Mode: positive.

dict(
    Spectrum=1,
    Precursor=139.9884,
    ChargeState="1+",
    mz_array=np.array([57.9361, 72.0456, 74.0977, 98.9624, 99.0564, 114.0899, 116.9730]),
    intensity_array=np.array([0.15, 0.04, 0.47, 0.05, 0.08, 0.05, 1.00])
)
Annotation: Reads as inorganic or metal-containing ion. This scan alone may not settle the call. Estimated probability 0.75. Elutes at 5.3 min.

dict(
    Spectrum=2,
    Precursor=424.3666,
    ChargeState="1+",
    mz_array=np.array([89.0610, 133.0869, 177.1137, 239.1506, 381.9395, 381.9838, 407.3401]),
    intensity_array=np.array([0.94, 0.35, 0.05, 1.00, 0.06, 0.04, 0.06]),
    ann=["", "", "", "C10H23O6+", "", "", "C22H47O6+ (loss of NH3)"]
)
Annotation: Likely Laureth-5, CCCCCCCCCCCCOCCOCCOCCOCCOCCO or a close isomer (C22H46O6, [M+NH4]+). Likely class: Organooxygen compounds. Estimated probability 0.76. Elutes at 5.3 min.
Candidates for C22H46O6 [M+NH4]+, with the chance of each: 24% Laureth-5, CCCCCCCCCCCCOCCOCCOCCOCCOCCO; 17% CCCCCCCCCCC(C)OCCOCCOCCOCCOCCO; 9% CCCCCCCCCC(CC)OCCOCCOCCOCCOCCO; 4% CCCCCCCC(CCCC)OCCOCCOCCOCCOCCO; 46% something else

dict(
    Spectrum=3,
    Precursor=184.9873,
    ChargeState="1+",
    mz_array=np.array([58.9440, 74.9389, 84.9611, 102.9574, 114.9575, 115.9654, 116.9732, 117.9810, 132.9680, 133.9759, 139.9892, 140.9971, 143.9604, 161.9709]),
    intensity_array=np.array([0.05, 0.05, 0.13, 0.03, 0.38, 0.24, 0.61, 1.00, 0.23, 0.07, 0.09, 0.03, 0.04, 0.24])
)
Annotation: Reads as inorganic or metal-containing ion. Estimated probability 0.80. Elutes at 5.3 min.

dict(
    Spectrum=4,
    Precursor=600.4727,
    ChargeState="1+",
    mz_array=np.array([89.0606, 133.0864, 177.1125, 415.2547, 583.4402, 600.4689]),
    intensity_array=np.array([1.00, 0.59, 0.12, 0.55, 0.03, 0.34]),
    ann=["C4H9O2+", "C6H13O3+", "C8H17O4+", "C18H39O10+", "", "C30H66NO10+ (precursor)"]
)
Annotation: Likely Polidocanol, CCCCCCCCCCCCOCCOCCOCCOCCOCCOCCOCCOCCOCCO or a close isomer (C30H62O10, [M+NH4]+). Likely class: Organooxygen compounds. Estimated probability 0.85. Elutes at 5.3 min.
Candidates for C30H62O10 [M+NH4]+, with the chance of each: 85% Polidocanol, CCCCCCCCCCCCOCCOCCOCCOCCOCCOCCOCCOCCOCCO; 15% something else

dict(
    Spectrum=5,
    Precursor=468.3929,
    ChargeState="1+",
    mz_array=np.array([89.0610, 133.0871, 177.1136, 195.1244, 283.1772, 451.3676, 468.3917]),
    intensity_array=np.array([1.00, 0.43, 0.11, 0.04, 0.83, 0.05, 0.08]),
    ann=["", "", "", "C8H19O5+", "C12H27O7+", "C24H51O7+ (loss of NH3)", "C24H54NO7+ (precursor)"]
)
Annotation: C24H54NO7+; most likely C24H50O7 as [M+NH4]+. No structure assigned. Likely class: Organooxygen compounds. Estimated probability 0.77. Elutes at 5.3 min.
Candidates for C24H50O7 [M+NH4]+, with the chance of each: 14% Hexaethylene glycol monododecyl ether, CCCCCCCCCCCCOCCOCCOCCOCCOCCOCCO; 10% CCCCCCCCCCC(C)OCCOCCOCCOCCOCCOCCO (in silico); 5% CC(C)CC(C)CC(CC(C)C)OCCOCCOCCOCCOCCOCCO; 71% something else

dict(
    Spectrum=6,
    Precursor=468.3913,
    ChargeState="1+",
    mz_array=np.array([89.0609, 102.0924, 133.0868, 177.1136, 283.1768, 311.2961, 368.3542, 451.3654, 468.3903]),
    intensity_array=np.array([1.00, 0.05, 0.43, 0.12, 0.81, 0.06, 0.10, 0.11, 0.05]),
    ann=["", "", "", "", "C12H27O7+", "", "C23H46NO2+", "C24H51O7+ (loss of NH3)", "C24H54NO7+ (precursor)"]
)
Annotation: C24H54NO7+; most likely C24H50O7 as [M+NH4]+. No structure assigned. Likely class: Organooxygen compounds. Estimated probability 0.76. Elutes at 5.3 min.
Candidates for C24H50O7 [M+NH4]+, with the chance of each: 14% Hexaethylene glycol monododecyl ether, CCCCCCCCCCCCOCCOCCOCCOCCOCCOCCO; 10% CCCCCCCCCCC(C)OCCOCCOCCOCCOCCOCCO (in silico); 5% CC(C)CC(C)CC(CC(C)C)OCCOCCOCCOCCOCCOCCO; 71% something else

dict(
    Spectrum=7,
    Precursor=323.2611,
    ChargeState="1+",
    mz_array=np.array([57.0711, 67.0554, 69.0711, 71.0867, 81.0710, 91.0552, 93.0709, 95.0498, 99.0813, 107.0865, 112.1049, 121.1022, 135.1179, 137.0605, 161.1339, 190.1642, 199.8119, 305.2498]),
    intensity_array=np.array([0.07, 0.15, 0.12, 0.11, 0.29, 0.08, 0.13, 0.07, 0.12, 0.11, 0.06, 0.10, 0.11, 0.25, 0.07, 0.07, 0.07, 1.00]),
    ann=["C4H9+", "C5H7+", "C5H9+", "C5H11+", "C6H9+", "C7H7+", "C7H9+", "C6H7O+", "C6H11O+", "C8H11+", "", "C9H13+", "C10H15+", "C8H9O2+", "C12H17+", "", "", "C20H33O2+ (loss of H2O)"]
)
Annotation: Best ion formula, uncertain: C20H35O3+. Estimated probability 0.54. Elutes at 5.3 min.

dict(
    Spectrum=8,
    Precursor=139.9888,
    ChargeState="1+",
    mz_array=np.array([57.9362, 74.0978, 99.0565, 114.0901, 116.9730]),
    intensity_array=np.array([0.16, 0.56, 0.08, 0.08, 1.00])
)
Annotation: Reads as inorganic or metal-containing ion. This scan alone may not settle the call. Estimated probability 0.77. Elutes at 5.3 min.

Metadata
Sample origin: Amorphophallus paeoniifolius
Acquired on: Q Exactive
Study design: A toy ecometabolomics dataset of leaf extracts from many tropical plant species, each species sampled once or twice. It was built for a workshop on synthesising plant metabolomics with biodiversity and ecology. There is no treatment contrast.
Extract: ethyl acetate (100%)
Material: leaves
Method: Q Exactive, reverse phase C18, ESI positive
Project: sdiv ecometabolomics toydataset
